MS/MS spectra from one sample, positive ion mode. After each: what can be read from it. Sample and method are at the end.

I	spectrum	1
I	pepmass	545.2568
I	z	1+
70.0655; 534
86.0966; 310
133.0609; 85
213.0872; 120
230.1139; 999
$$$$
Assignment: Tentative composition C22H37N6O10+. Observed at 55 s.

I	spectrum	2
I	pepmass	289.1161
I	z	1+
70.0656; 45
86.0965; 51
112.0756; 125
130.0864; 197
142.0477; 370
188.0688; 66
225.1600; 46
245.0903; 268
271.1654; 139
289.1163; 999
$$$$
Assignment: [M+Na]+ of C13H18N2O4; probably H-Thr-Phe-OH, CC(O)C(N)C(=O)NC(Cc1ccccc1)C(=O)O or a near isomer. Class: Carboxylic acids and derivatives. Another ion of the same compound would help confirm this. Observed at 56 s.

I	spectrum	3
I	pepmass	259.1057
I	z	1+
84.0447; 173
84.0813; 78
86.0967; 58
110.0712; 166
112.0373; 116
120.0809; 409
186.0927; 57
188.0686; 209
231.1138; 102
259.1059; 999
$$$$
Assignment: Small ions: 120.0809 C8H10N+, 110.0712 C5H8N3+, 84.0447 C4H6NO+. Observed at 56 s.

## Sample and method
Organism listed for the study: Bacteria
Instrument: Q Exactive
Preparation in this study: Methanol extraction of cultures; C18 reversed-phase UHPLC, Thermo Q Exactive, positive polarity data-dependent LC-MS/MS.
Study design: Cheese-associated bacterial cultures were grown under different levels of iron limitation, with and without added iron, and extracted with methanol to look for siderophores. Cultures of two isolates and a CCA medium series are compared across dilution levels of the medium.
This injection: strain: JB182; treatment: iron added
Data set: Cheese culture extracts 20190516
Tags: cheese, bacteria, siderophore
MassIVE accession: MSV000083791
